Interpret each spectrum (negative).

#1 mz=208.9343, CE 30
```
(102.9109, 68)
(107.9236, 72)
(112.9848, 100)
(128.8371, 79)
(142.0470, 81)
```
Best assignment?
Likely inorganic or metal-containing ion. Retention time: 26.4 min.

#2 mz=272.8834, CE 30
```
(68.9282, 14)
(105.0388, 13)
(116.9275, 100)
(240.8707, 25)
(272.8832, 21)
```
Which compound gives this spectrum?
Likely inorganic or metal-containing ion. Retention time: 26.5 min.

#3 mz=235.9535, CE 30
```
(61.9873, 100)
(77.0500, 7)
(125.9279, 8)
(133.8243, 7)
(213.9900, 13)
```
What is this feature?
Likely inorganic or metal-containing ion. Retention time: 26.5 min.

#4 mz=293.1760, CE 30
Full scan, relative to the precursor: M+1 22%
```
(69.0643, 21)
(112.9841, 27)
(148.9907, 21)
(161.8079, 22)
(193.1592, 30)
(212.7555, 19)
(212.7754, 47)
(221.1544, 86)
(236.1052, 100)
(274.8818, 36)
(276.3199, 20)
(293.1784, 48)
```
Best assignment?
C17H25O4-; most likely C17H26O4 as [M-H]-. No structure assigned. Retention time: 26.6 min.
Peak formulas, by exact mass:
- 193.1592 = C13H21O-
- 221.1544 = C14H21O2-
- 236.1052 = C13H16O4-•
- 293.1784 = precursor

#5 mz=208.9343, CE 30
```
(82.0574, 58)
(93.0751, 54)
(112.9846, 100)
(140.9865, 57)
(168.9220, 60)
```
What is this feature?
Likely inorganic or metal-containing ion. Retention time: 26.8 min.

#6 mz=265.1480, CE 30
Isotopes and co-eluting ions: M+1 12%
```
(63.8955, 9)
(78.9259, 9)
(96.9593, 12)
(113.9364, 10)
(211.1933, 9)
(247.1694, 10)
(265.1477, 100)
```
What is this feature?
Ion formula probably C12H25O4S-. Retention time: 26.8 min.

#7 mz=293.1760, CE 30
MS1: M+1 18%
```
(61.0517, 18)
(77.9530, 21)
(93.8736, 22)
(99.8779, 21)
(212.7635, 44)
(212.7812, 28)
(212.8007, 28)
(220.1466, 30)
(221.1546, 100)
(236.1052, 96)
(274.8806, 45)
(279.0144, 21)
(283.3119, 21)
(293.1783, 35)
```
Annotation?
Ion formula probably C17H25O4-. The call may need more than this one scan. Some main peaks are unassigned, so the spectrum may be mixed. Retention time: 27.1 min.

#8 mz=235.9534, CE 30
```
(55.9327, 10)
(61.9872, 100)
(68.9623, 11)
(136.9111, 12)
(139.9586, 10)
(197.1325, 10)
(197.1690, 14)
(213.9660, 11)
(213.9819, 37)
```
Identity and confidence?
Likely inorganic or metal-containing ion. Retention time: 27.7 min.

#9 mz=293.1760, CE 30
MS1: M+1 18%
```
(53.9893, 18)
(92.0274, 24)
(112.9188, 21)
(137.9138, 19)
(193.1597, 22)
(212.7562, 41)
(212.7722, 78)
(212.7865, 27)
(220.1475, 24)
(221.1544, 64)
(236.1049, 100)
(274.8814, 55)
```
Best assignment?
C17H25O4-; most likely C17H26O4 as [M-H]-. No structure assigned. Some main peaks are unassigned, so the spectrum may be mixed. Retention time: 27.9 min.

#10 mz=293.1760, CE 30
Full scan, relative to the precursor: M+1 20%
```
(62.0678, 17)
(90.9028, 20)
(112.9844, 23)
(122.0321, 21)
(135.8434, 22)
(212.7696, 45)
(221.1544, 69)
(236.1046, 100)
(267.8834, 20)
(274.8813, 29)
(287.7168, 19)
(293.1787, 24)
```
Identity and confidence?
Ion formula probably C17H25O4-. The call may need more than this one scan. Some main peaks are unassigned, so the spectrum may be mixed. Retention time: 28.1 min.

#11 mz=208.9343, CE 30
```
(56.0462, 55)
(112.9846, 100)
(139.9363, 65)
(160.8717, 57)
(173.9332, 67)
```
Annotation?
Likely inorganic or metal-containing ion. Retention time: 28.1 min.

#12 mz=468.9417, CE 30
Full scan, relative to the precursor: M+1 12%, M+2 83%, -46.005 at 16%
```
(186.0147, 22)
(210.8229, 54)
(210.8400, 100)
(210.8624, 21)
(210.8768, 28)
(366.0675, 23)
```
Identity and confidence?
Likely inorganic or metal-containing ion. Retention time: 28.2 min.

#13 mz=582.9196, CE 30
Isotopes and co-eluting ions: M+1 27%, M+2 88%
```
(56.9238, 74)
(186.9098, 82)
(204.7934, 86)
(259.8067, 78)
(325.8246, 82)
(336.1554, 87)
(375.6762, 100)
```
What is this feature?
Likely inorganic or metal-containing ion. Retention time: 28.2 min.

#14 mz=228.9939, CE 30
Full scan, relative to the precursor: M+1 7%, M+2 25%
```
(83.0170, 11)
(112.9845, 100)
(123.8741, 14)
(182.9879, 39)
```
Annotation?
Composition C4H3F6O4-; not identified further. Class: Organooxygen compounds. This scan alone may not settle the call. Retention time: 28.2 min.
Peak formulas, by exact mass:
- 112.9845 = C2F3O2-
- 182.9879 = C3HF6O2-

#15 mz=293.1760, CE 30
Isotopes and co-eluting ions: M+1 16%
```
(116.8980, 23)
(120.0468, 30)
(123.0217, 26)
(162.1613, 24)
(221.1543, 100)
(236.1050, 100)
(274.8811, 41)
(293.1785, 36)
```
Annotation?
C17H25O4-; most likely C17H26O4 as [M-H]-. No structure assigned. Retention time: 28.3 min.
Peak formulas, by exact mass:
- 221.1543 = C14H21O2-
- 236.1050 = C13H16O4-•
- 293.1785 = precursor

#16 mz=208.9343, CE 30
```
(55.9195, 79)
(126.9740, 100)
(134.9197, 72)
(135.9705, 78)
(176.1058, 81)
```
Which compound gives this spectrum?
Likely inorganic or metal-containing ion. Retention time: 28.3 min.

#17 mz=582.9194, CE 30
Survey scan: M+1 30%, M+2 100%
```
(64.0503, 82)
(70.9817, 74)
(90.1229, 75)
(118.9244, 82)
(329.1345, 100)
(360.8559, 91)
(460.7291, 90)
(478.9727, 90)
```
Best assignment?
Likely inorganic or metal-containing ion. Retention time: 28.6 min.

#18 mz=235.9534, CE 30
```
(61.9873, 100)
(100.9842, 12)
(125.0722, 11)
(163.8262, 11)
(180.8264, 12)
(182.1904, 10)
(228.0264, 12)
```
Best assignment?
Likely inorganic or metal-containing ion. Retention time: 28.6 min.

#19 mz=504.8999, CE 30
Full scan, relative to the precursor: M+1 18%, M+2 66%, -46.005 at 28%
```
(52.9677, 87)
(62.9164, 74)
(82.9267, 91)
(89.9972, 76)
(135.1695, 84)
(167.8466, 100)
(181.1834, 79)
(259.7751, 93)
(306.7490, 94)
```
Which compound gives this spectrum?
Likely inorganic or metal-containing ion. Retention time: 28.6 min.

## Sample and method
Instrument: Thermo Q Exactive HF-X Orbitrap
Study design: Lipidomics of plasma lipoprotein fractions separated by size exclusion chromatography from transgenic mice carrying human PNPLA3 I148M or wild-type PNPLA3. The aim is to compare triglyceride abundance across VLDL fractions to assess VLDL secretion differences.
This injection: method: reversed phase C30, polarity switching; run type: pooled QC; chromatography: Reversed phase; Thermo Accucore C30 (150 x 2.1 mm, 2.6 µm); sample source: Plasma VLDL Fraction; material: Blood (plasma)
Study: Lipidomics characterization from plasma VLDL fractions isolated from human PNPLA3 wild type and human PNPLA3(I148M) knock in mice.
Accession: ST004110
